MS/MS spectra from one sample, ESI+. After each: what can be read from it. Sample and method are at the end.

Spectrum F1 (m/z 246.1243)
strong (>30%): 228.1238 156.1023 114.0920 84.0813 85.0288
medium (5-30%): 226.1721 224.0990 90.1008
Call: Fragments with one fitting formula: 156.1023 C8H14NO2+, 114.0920 C6H12NO+, 85.0288 C4H5O2+, 84.0813 C5H10N+. Often a marker: 84.0813 (lysine or pipecolate immonium); isomers are possible. Retention time: 501 s.

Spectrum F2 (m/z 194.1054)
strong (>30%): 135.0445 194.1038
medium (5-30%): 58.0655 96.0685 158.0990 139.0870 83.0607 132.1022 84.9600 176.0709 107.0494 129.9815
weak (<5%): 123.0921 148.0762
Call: Fragments with one fitting formula: 139.0870 C7H11N2O+, 83.0607 C4H7N2+, 58.0655 C3H8N+. Retention time: 503 s.

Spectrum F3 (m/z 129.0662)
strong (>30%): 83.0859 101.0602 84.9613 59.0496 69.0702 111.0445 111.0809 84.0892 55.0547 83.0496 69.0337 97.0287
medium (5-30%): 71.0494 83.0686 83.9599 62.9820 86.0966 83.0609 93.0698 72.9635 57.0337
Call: Composition C5H9N2O2+; not identified further. Retention time: 503 s.

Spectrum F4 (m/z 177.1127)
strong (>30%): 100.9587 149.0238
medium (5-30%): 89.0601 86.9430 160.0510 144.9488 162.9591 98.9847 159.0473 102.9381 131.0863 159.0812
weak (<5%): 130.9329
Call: Tentative composition C8H17O4+. The call may need more than this one scan. Much of the strong signal is not assigned to this ion. Retention time: 503 s.

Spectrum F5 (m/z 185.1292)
strong (>30%): 111.0445 [C6H7O2+ (loss of C3H10N2)] 137.0602 149.0602 167.0537 185.1285 [C9H17N2O2+ precursor] 121.1016 107.0860 [C8H11+ (loss of CH6N2O2)] 123.0448
medium (5-30%): 108.9616 93.0701 [C7H9+ (loss of C2H8N2O2)] 125.0602 [C7H9O2+ (loss of C2H8N2)] 139.1121 121.0652 [C8H9O+ (loss of CH8N2O)] 69.0700 [C5H9+] 139.0759 [C8H11O2+ (loss of CH6N2)] 97.0651 [C6H9O+ (loss of C3H8N2O)] 88.9530 149.0432 167.1081 112.0761 [C6H10NO+ (loss of C3H7NO)] 81.0703 [C6H9+] 95.0860 [C7H11+ (loss of C2H6N2O2)]
Call: Tentative composition C9H17N2O2+. Retention time: 505 s.

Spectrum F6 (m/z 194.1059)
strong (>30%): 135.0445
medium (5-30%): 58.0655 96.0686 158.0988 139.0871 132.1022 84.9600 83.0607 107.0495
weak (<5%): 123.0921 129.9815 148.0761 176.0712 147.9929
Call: Fragments with one fitting formula: 139.0871 C7H11N2O+, 83.0607 C4H7N2+, 58.0655 C3H8N+. Retention time: 506 s.

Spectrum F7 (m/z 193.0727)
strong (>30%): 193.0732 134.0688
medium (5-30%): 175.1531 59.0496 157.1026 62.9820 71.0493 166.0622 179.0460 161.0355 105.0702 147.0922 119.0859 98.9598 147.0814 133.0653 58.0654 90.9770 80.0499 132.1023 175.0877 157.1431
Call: Tentative composition C8H9N4O2+. A better scan would help confirm this. Retention time: 507 s.

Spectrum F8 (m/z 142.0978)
strong (>30%): 70.0654 [C4H8N+ (loss of C2H4N2O)] 56.0499 [C3H6N+ (loss of C3H6N2O)] 96.0810 72.0810 [C4H10N+ (loss of C2H2N2O)] 128.0196 86.0602 [C4H8NO+ (loss of C2H4N2)] 100.0758 [C5H10NO+ (loss of CH2N2)] 142.0986 [C6H12N3O+ precursor] 110.0604 110.0966
medium (5-30%): 100.0244 113.0965 68.0497 [C4H6N+ (loss of C2H6N2O)] 72.0447 [C3H6NO+ (loss of C3H6N2)] 111.0440 86.9928 124.1121 124.0759 84.0811 [C5H10N+ (loss of CH2N2O)] 84.0447 [C4H6NO+ (loss of C2H6N2)] 105.0029 114.0554
Call: C6H12N3O+; most likely C6H11N3O as [M+H]+. No structure assigned. Retention time: 507 s.

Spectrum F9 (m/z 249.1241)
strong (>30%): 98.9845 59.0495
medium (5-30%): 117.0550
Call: Fragments with one fitting formula: 117.0550 C5H9O3+, 59.0495 C3H7O+. Retention time: 507 s.

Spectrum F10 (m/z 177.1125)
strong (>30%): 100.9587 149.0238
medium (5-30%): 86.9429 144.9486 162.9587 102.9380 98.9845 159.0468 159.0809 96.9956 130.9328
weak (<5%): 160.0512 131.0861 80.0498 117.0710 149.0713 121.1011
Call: Tentative composition C8H17O4+. The call may need more than this one scan. Much of the strong signal is not assigned to this ion. Retention time: 508 s.

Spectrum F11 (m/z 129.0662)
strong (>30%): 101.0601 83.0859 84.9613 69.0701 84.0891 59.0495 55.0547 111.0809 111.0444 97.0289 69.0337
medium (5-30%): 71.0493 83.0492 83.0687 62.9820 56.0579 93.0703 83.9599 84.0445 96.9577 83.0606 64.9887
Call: Composition C5H9N2O2+; not identified further. Retention time: 508 s.

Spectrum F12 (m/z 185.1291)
strong (>30%): 111.0445 [C6H7O2+ (loss of C3H10N2)] 149.0604 167.0539 185.1291 [C9H17N2O2+ precursor] 123.0445 108.9614
medium (5-30%): 137.0601 125.0604 [C7H9O2+ (loss of C2H8N2)] 107.0859 [C8H11+ (loss of CH6N2O2)] 111.0808 [C7H11O+ (loss of C2H6N2O)] 121.0653 [C8H9O+ (loss of CH8N2O)] 102.0918 [C5H12NO+ (loss of C4H5NO)] 121.1016 139.1125 93.0704 [C7H9+ (loss of C2H8N2O2)] 88.9529 69.0701 [C5H9+] 83.0857 [C6H11+] 81.0703 [C6H9+] 167.1070 95.0860 [C7H11+ (loss of C2H6N2O2)] 57.0339 [C3H5O+]
Call: Tentative composition C9H17N2O2+. Retention time: 508 s.

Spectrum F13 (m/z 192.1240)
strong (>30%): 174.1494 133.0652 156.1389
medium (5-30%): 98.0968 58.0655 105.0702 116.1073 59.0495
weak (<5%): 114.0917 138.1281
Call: Fragments with one fitting formula: 116.1073 C6H14NO+, 98.0968 C6H12N+, 59.0495 C3H7O+, 58.0655 C3H8N+. Retention time: 509 s.

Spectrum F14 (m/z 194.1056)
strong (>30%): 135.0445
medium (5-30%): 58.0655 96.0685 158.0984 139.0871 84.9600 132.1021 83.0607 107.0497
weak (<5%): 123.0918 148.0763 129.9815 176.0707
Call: Fragments with one fitting formula: 139.0871 C7H11N2O+, 83.0607 C4H7N2+, 58.0655 C3H8N+. Retention time: 510 s.

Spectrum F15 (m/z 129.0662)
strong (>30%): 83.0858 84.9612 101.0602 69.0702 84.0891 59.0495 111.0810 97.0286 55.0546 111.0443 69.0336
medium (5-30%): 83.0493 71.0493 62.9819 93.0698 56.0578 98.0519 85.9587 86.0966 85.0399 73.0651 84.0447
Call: Composition C5H9N2O2+; not identified further. Retention time: 512 s.

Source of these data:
Acquired on: Q Exactive
Preparation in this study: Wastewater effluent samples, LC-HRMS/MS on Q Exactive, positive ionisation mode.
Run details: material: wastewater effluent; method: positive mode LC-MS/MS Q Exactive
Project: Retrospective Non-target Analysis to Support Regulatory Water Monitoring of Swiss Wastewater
